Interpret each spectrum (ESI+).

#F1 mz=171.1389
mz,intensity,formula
153.1266,100,C10H17O+
134.9424,15,
154.1326,15,
95.0769,14,
97.0678,12,
112.0296,12,
150.0132,11,
111.1169,10,C8H15+
130.0132,10,
152.0667,10,
ID: Tentatively gamma-Decalactone, CCCCCCC1CCC(=O)O1 or a related isomer (C10H18O2, [M+H]+). Estimated probability 0.63. Retention time: 295 s.
Candidates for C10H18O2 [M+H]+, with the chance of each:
- delta-Decalactone, CCCCCC1CCCC(=O)O1, p=22%
- gamma-Decalactone, CCCCCCC1CCC(=O)O1, p=6%
- 3-hexenyl butyrate, CCC=CCCOC(=O)CCC, p=3%
- not listed, p=69%

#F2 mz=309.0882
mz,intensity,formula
309.0867,100,C17H13N2O4+ precursor
263.0834,61,C16H11N2O2+
281.0954,28,
206.0869,12,
264.0857,9,
205.0766,8,C14H9N2+
234.0790,7,C15H10N2O+•
235.0878,5,C15H11N2O+
282.0995,4,
223.0665,3,
ID: Best ion formula, uncertain: C17H13N2O4+. This scan alone may not settle the call. Estimated probability 0.84. Retention time: 304 s.
Candidates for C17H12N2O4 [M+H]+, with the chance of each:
- Flazin, O=C(O)c1cc2c([nH]c3ccccc32)c(-c2ccc(CO)o2)n1, p=18%
- not listed, p=82%

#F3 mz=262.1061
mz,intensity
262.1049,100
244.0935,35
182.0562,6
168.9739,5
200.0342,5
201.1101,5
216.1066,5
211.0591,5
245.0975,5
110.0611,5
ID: Ion formula C12H17NNaO4+; adduct and structure open. Another ion of the same compound would help confirm this. Retention time: 290 s.

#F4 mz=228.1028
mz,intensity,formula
228.1035,100,C14H14NO2+ precursor
182.0974,46,C13H12N+
180.0817,14,C13H10N+
183.1057,7,C13H13N+•
175.0394,6,
200.1057,5,
210.0647,5,
210.0906,5,C14H12NO+
209.0528,5,
165.0676,5,
ID: C14H14NO2+; most likely C14H13NO2 as [M+H]+. No structure assigned. Estimated probability 0.84. Retention time: 297 s.

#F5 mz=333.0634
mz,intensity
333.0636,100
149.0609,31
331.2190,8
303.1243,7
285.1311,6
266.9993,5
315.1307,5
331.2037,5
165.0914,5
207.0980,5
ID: Ion formula C12H14N4NaO4S+; adduct and structure open. Another ion of the same compound would help confirm this. Retention time: 292 s.

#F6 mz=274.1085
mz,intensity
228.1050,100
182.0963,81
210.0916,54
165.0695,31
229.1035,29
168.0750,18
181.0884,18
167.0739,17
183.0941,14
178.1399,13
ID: C15H16NO4+; most likely C15H15NO4 as [M+H]+. No structure assigned. Retention time: 299 s.

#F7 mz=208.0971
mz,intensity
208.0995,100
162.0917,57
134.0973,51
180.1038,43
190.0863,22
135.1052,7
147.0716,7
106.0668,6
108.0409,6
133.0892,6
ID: Precursor loses H2O to 190.0863, CH2O2 to 162.0917, C2H2O3 to 134.0973. Fragments with one fitting formula: 134.0973 C9H12N+. Retention time: 302 s.

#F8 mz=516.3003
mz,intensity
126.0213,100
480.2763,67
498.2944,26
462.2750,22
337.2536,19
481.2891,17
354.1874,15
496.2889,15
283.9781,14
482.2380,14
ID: C26H46NO7S+; most likely C26H45NO7S as [M+H]+. No structure assigned. Retention time: 287 s.

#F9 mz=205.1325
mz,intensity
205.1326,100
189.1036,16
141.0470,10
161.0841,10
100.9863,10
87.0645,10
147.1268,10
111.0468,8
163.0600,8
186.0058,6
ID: Best ion formula, uncertain: C10H18N2NaO+. This scan alone may not settle the call. Retention time: 277 s.

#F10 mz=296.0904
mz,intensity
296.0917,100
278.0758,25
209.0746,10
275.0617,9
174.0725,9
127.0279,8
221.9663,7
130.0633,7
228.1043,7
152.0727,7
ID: Best ion formula, uncertain: C15H15NNaO4+. Another ion of the same compound would help confirm this. Retention time: 298 s.

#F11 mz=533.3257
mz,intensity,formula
480.2797,100,C26H42NO5S+
126.0228,60,C2H8NO3S+
481.2810,36,
148.0053,32,C4H6NO3S+
462.2611,28,
337.2539,28,
498.2940,26,
516.2993,17,C26H46NO7S+
518.2233,16,
208.0645,15,C7H14NO4S+
ID: Tentatively taurohyocholic acid, CC(CCC(=O)NCCS(=O)(=O)O)C1CCC2C3C(O)C(O)C4CC(O)CCC4(C)C3CCC12C or a related isomer (C26H45NO7S, [M+NH4]+). Estimated probability 0.56. Retention time: 304 s.
Candidates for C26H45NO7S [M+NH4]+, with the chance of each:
- taurohyocholic acid, CC(CCC(=O)NCCS(=O)(=O)O)C1CCC2C3C(O)C(O)C4CC(O)CCC4(C)C3CCC12C, p=12%
- not listed, p=88%

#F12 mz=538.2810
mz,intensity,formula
538.2803,100,C26H45NNaO7S+ precursor
148.0039,63,
502.2597,24,
536.2331,16,
520.2729,15,C26H43NNaO6S+
503.2642,10,
518.2269,9,
482.2812,9,
484.2479,7,
150.0002,7,
ID: C26H45NNaO7S+; most likely C26H45NO7S as [M+Na]+. No structure assigned. Estimated probability 0.93. Retention time: 302 s.
Candidates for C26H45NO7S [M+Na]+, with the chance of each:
- taurohyocholic acid, CC(CCC(=O)NCCS(=O)(=O)O)C1CCC2C3C(O)C(O)C4CC(O)CCC4(C)C3CCC12C, p=30%
- CC(CCC(=O)NCCS(=O)(=O)O)C1CCC2C3C(O)CC4CC(O)CCC4(C)C3C(O)CC12C, p=4%
- CC(CCC(=O)NCCS(=O)(=O)O)C1CCC2C3CC(O)C4CC(O)CCC4(C)C3CC(O)C12C, p=4%
- not listed, p=62%

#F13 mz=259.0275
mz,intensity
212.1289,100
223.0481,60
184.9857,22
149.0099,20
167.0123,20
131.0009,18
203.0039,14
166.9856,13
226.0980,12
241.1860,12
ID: Reads as iron adduct ion (FeC9H15O5+). This scan alone may not settle the call. Estimated probability 0.58. Retention time: 282 s.

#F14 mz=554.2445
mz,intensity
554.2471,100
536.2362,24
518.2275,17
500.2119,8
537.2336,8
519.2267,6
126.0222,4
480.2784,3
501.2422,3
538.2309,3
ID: Precursor loses H2O to 536.2362, 3 H2O to 500.2119. Retention time: 303 s.

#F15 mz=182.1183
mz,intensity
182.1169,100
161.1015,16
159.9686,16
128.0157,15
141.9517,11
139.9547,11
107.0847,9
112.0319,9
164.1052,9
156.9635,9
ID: C10H16NO2+; most likely C10H15NO2 as [M+H]+. No structure assigned. Retention time: 284 s.

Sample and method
Sample origin: Mus musculus
Instrument: maXis
Material: liver
Treatment: saline, no Streptococcus
Study: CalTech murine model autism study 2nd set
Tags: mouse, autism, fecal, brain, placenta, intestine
